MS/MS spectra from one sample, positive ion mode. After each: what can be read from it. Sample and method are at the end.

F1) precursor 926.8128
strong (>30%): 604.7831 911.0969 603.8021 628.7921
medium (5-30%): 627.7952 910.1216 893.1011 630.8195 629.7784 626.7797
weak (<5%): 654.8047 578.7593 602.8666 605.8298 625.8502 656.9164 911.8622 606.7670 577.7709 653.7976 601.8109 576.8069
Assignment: Best ion formula, uncertain: C59H108NO6+. Some main peaks are unassigned, so the spectrum may be mixed. Elutes at 4283 s.

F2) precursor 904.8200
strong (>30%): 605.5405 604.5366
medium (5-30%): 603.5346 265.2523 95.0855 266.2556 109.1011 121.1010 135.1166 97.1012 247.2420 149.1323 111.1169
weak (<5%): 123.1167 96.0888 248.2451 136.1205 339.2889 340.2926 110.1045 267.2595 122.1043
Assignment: Best ion formula, uncertain: C57H108NO6+. The selected precursor is its M+2 isotope peak. Estimated probability 0.73. Elutes at 4283 s.

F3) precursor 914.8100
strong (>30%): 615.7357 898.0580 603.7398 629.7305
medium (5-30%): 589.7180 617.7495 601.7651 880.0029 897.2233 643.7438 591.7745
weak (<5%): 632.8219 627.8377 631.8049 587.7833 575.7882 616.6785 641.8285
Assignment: Best ion formula, uncertain: C58H108NO6+. This scan alone may not settle the call. Elutes at 4274 s.

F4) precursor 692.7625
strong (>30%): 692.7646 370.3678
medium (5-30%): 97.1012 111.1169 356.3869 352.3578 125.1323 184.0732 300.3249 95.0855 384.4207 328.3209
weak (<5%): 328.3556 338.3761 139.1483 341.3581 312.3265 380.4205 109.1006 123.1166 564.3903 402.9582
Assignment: Reads as inorganic or metal-containing ion. This scan alone may not settle the call. Estimated probability 0.74. Elutes at 4297 s.

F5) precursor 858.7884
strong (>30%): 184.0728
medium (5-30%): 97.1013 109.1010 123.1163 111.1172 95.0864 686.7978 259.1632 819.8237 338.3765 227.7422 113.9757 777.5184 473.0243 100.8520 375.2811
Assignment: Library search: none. No formula scored well. Low-mass fragments fit 123.1163 C9H15+, 111.1172 C8H15+, 109.1010 C8H13+, 97.1013 C7H13+, 95.0864 C7H11+. Elutes at 4302 s.

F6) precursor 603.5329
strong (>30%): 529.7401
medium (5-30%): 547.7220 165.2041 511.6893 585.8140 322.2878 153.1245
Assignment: Composition C39H71O4+; not identified further. This scan alone may not settle the call. Elutes at 4293 s.

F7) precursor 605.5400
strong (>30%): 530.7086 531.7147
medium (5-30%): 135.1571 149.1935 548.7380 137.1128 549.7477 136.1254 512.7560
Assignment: Composition C39H71O4+; not identified further. The selected precursor is its M+2 isotope peak. Elutes at 4291 s.

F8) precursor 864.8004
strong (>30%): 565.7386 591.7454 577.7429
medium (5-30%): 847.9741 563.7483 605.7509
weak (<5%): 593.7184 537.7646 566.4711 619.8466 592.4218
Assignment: Best ion formula, uncertain: C54H106NO6+. This scan alone may not settle the call. Elutes at 4299 s.

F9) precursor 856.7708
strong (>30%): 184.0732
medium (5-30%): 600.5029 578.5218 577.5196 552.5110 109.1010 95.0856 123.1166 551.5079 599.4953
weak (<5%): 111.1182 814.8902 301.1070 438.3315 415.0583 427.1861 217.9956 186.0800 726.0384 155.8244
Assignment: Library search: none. No formula scored well. Low-mass fragments fit 123.1166 C9H15+, 109.1010 C8H13+, 95.0856 C7H11+. Elutes at 4277 s.

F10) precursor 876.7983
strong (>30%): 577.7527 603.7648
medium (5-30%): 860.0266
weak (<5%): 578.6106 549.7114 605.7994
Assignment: Best ion formula, uncertain: C55H106NO6+. Elutes at 4283 s.

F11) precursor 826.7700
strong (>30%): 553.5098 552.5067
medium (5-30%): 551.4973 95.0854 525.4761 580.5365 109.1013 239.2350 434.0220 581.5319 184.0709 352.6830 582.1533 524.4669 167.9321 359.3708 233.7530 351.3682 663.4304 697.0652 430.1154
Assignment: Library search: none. No formula scored well. Low-mass fragments fit 109.1013 C8H13+, 95.0854 C7H11+. Elutes at 4283 s.

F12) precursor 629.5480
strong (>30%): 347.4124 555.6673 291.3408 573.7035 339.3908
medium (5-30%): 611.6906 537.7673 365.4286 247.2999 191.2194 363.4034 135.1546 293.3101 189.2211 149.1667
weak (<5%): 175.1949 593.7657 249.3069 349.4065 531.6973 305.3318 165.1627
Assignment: Composition C41H73O4+; not identified further. This scan alone may not settle the call. Elutes at 4297 s.

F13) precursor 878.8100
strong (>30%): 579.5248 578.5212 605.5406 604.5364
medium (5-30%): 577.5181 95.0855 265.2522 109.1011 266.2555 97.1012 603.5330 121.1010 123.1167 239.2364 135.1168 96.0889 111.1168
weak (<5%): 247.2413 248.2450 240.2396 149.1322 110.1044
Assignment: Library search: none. No formula scored well. Low-mass fragments fit 123.1167 C9H15+, 121.1010 C9H13+, 109.1011 C8H13+, 97.1012 C7H13+, 95.0855 C7H11+. Elutes at 4280 s.

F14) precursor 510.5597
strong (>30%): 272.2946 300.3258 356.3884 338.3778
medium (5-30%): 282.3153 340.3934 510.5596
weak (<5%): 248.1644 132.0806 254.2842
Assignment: Peaks explained: 300.3258 C19H42NO+, 272.2946 C17H38NO+. C34H72NO+; most likely C34H72NO as [M]+. No structure assigned. Estimated probability 0.76. Elutes at 4300 s.
Structure candidates for C34H72NO [M]+, most likely first: CCCCCCCCCCCCCCCCC[N+](CCO)(CCCC)CCCCCCCCCCC (in silico): 14%; none of these: 86%

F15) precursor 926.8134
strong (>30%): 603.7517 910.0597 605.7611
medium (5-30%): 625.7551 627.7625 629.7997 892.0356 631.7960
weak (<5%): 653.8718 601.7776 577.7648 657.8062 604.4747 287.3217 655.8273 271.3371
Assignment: Best ion formula, uncertain: C59H108NO6+. Elutes at 4290 s.

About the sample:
Source: Homo sapiens
Mass spectrometer: LTQ Orbitrap Velos
Method: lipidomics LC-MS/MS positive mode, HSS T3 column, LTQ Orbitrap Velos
Material: primary human airway epithelial cells
Treatment: icMERS-CoV infection
Time: 12 h
Study: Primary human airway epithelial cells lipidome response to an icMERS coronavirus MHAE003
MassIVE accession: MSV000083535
